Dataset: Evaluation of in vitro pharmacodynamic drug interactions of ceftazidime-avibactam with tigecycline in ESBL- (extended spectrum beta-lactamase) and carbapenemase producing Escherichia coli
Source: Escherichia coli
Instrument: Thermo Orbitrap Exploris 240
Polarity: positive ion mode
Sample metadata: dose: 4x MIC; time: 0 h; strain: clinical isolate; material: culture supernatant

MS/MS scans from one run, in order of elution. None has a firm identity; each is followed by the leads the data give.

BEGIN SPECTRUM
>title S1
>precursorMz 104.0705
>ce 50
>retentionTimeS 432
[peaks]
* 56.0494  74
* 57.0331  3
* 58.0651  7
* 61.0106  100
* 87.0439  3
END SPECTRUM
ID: C4H10NO2+; most likely C4H9NO2 as [M+H]+. No structure assigned. Much of the strong signal is not assigned to this ion.

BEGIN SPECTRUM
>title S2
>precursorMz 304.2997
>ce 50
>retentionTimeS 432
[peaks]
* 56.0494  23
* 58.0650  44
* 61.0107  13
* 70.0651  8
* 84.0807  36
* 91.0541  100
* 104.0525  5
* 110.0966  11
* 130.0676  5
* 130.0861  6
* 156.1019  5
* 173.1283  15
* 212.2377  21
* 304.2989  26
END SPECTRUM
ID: Likely Benzododecinium, CCCCCCCCCCCC[N+](C)(C)Cc1ccccc1 or a close isomer (C21H38N, [M]+). The spectrum may be mixed.
Chance of each structure for C21H38N [M]+: Benzododecinium, CCCCCCCCCCCC[N+](C)(C)Cc1ccccc1 (0.90); other (0.10)
Peak formulas, by exact mass: 56.0494 C3H6N+; 58.0650 C3H8N+; 70.0651 C4H8N+; 84.0807 C5H10N+; 91.0541 C7H7+; 110.0966 C7H12N+; 212.2377 C14H30N+ (C7H8 lost); 304.2989 C21H38N+ precursor

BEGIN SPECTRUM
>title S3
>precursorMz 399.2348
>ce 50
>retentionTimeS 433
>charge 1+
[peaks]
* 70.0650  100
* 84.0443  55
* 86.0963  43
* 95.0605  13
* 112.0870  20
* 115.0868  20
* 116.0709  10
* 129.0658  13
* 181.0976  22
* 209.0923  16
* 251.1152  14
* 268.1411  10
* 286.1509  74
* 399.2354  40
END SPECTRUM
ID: Tentatively Pyroglutamylisoleucylarginine, CCC(C)C(NC(=O)C1CCC(=O)N1)C(=O)NC(CCCN=C(N)N)C(=O)O or a related isomer (C17H30N6O5, [M+H]+).
Peak formulas, by exact mass: 70.0650 C4H8N+; 84.0443 C4H6NO+; 86.0963 C5H12N+; 95.0605 C5H7N2+; 112.0870 C5H10N3+; 115.0868 C5H11N2O+; 116.0709 C5H10NO2+; 129.0658 C5H9N2O2+; 181.0976 C9H13N2O2+; 209.0923 C10H13N2O3+; 251.1152 C13H17NO4+•; 268.1411 C11H18N5O3+; 286.1509 C11H20N5O4+; 399.2354 C17H31N6O5+ precursor

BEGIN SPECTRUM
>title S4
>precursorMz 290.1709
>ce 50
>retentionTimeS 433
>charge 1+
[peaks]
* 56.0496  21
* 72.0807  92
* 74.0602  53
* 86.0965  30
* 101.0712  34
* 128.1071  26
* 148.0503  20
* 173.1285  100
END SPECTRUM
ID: Tentatively Thr-Val-Ala, CC(NC(=O)C(NC(=O)C(N)C(C)O)C(C)C)C(=O)O or a related isomer (C12H23N3O5, [M+H]+).
Chance of each structure for C12H23N3O5 [M+H]+: Thr-Val-Ala, CC(NC(=O)C(NC(=O)C(N)C(C)O)C(C)C)C(=O)O (0.61); other (0.39)
Peak formulas, by exact mass: 56.0496 C3H6N+; 72.0807 C4H10N+; 74.0602 C3H8NO+; 86.0965 C5H12N+; 101.0712 C4H9N2O+; 128.1071 C7H14NO+; 148.0503 C7H6N3O+; 173.1285 C8H17N2O2+

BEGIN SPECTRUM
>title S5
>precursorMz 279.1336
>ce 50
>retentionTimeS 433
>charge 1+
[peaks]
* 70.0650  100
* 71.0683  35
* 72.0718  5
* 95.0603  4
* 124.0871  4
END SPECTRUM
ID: Likely prolyltyrosine, O=C(O)C(Cc1ccc(O)cc1)NC(=O)C1CCCN1 or a close isomer (C14H18N2O4, [M+H]+).
Chance of each structure for C14H18N2O4 [M+H]+: prolyltyrosine, O=C(O)C(Cc1ccc(O)cc1)NC(=O)C1CCCN1 (0.78); other (0.22)
Peak formulas, by exact mass: 70.0650 C4H8N+; 95.0603 C5H7N2+

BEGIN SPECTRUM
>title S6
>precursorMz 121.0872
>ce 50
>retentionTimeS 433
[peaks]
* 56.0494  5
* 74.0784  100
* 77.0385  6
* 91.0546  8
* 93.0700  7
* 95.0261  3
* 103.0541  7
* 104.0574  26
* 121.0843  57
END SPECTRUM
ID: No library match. No formula scored well. Small ions: 93.0700 C7H9+, 91.0546 C7H7+, 77.0385 C6H5+.

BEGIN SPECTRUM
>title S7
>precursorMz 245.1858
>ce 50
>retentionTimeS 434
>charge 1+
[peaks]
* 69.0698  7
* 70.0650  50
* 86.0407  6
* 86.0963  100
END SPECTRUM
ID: Tentatively H-Leu-Ile-OH, CCC(C)C(NC(=O)C(N)CC(C)C)C(=O)O or a related isomer (C12H24N2O3, [M+H]+). Class: Carboxylic acids and derivatives.
Peak formulas, by exact mass: 69.0698 C5H9+; 70.0650 C4H8N+; 86.0963 C5H12N+

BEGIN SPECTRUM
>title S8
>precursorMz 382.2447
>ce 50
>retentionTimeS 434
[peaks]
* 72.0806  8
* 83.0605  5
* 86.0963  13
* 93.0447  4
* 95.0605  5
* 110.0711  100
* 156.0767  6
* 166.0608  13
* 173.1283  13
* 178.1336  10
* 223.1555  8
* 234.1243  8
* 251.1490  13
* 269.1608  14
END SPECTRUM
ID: Tentatively CCC(C)C(N)C(=O)NC(Cc1cnc[nH]1)C(=O)NC(CC(C)C)C(=O)O or a related isomer (C18H31N5O4, [M+H]+). The spectrum may be mixed.
Chance of each structure for C18H31N5O4 [M+H]+: CC(C)CC(N)C(=O)NC(Cc1cnc[nH]1)C(=O)NC(CC(C)C)C(=O)O (0.15); CCC(C)C(NC(=O)C(Cc1cnc[nH]1)NC(=O)C(N)CC(C)C)C(=O)O (0.09); CCC(C)C(N)C(=O)NC(Cc1cnc[nH]1)C(=O)NC(CC(C)C)C(=O)O (0.05); CCC(C)C(N)C(=O)NC(Cc1cnc[nH]1)C(=O)NC(C(=O)O)C(C)CC (0.04); other (0.67)
Peak formulas, by exact mass: 72.0806 C4H10N+; 83.0605 C4H7N2+; 86.0963 C5H12N+; 93.0447 C5H5N2+; 95.0605 C5H7N2+; 110.0711 C5H8N3+; 156.0767 C6H10N3O2+; 166.0608 C7H8N3O2+; 173.1283 C8H17N2O2+; 178.1336 C10H16N3+; 223.1555 C11H19N4O+; 234.1243 C12H16N3O2+; 269.1608 C12H21N4O3+

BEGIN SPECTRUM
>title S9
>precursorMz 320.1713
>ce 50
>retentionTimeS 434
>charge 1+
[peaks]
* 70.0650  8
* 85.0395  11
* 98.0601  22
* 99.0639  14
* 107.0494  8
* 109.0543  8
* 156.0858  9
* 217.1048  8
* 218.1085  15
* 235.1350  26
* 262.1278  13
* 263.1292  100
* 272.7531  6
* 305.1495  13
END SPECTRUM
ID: Composition C15H22N5O3+; not identified further. This scan alone may not settle the call. Much of the strong signal is not assigned to this ion.

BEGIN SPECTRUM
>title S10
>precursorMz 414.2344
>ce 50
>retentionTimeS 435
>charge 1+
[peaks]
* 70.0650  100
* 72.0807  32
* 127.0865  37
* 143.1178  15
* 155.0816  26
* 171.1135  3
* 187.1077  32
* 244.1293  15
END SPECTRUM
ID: Tentatively CC(N)C(=O)NC(C(=O)NCC(=O)N1CCCC1C(=O)NC(C)C(=O)O)C(C)C or a related isomer (C18H31N5O6, [M+H]+). Class: Polypeptides.
Chance of each structure for C18H31N5O6 [M+H]+: CC(N)C(=O)NC(C(=O)NCC(=O)N1CCCC1C(=O)NC(C)C(=O)O)C(C)C (0.39); CC(NC(=O)C1CCCN1C(=O)CNC(=O)C(C)NC(=O)C(N)C(C)C)C(=O)O (in silico) (0.03); other (0.58)
Peak formulas, by exact mass: 70.0650 C4H8N+; 72.0807 C4H10N+; 127.0865 C6H11N2O+; 143.1178 C7H15N2O+; 155.0816 C7H11N2O2+; 187.1077 C8H15N2O3+; 244.1293 C10H18N3O4+

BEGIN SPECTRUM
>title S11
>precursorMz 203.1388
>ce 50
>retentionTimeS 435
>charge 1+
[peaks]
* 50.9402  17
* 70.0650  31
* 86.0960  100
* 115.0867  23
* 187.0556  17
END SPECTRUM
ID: C9H19N2O3+; most likely C9H18N2O3 as [M+H]+. No structure assigned. Class: Carboxylic acids and derivatives.
Chance of each structure for C9H18N2O3 [M+H]+: Leu-ala, CC(C)CC(N)C(=O)NC(C)C(=O)O (0.12); Ala-Ile, CCC(C)C(NC(=O)C(C)N)C(=O)O (0.04); H-ile-ala-oh, CCC(C)C(N)C(=O)NC(C)C(=O)O (0.03); other (0.81)
Peak formulas, by exact mass: 70.0650 C4H8N+; 86.0960 C5H12N+; 115.0867 C5H11N2O+ (C4H8O2 lost)

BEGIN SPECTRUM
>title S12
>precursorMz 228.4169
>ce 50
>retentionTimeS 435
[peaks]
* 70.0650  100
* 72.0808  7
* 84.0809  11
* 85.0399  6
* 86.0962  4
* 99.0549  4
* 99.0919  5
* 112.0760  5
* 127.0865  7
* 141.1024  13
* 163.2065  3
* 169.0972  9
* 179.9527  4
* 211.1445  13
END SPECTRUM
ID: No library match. No formula scored well. The spectrum may be mixed.

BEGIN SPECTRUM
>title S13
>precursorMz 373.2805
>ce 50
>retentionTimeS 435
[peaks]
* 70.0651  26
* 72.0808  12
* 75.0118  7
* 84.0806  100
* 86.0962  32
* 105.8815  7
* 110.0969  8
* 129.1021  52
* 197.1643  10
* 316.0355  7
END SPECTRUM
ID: Tentatively Leu-Lys-Leu, CC(C)CC(N)C(=O)NC(CCCCN)C(=O)NC(CC(C)C)C(=O)O or a related isomer (C18H36N4O4, [M+H]+). The spectrum may be mixed.
Peak formulas, by exact mass: 70.0651 C4H8N+; 72.0808 C4H10N+; 84.0806 C5H10N+; 86.0962 C5H12N+; 110.0969 C7H12N+; 129.1021 C6H13N2O+; 197.1643 C11H21N2O+

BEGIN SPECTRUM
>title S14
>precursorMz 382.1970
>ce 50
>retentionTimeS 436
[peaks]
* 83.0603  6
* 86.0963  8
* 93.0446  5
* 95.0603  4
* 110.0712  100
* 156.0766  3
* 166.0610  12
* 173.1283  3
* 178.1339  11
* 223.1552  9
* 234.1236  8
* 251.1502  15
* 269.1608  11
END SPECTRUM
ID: Tentatively Thr-Val-Tyr, CC(C)C(NC(=O)C(N)C(C)O)C(=O)NC(Cc1ccc(O)cc1)C(=O)O or a related isomer (C18H27N3O6, [M+H]+). This scan alone may not settle the call. The spectrum may be mixed.
Chance of each structure for C18H27N3O6 [M+H]+: Thr-Val-Tyr, CC(C)C(NC(=O)C(N)C(C)O)C(=O)NC(Cc1ccc(O)cc1)C(=O)O (0.32); other (0.68)
Peak formulas, by exact mass: 83.0603 C4H7N2+; 86.0963 C5H12N+; 93.0446 C5H5N2+; 95.0603 C5H7N2+; 110.0712 C5H8N3+; 166.0610 C7H8N3O2+; 178.1339 C10H16N3+; 234.1236 C12H16N3O2+

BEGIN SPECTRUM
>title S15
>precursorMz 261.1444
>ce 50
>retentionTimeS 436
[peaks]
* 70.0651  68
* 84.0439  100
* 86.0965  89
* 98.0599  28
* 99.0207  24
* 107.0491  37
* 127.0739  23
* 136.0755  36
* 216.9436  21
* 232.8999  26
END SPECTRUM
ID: Tentatively gamma-Glutamylleucine, CC(C)CC(NC(=O)CCC(N)C(=O)O)C(=O)O or a related isomer (C11H20N2O5, [M+H]+).
Chance of each structure for C11H20N2O5 [M+H]+: gamma-Glutamylleucine, CC(C)CC(NC(=O)CCC(N)C(=O)O)C(=O)O (0.21); gamma-Glu-Ile, CCC(C)C(NC(=O)CCC(N)C(=O)O)C(=O)O (0.05); other (0.74)
Peak formulas, by exact mass: 70.0651 C4H8N+; 84.0439 C4H6NO+; 86.0965 C5H12N+; 98.0599 C5H8NO+; 107.0491 C7H7O+; 136.0755 C8H10NO+
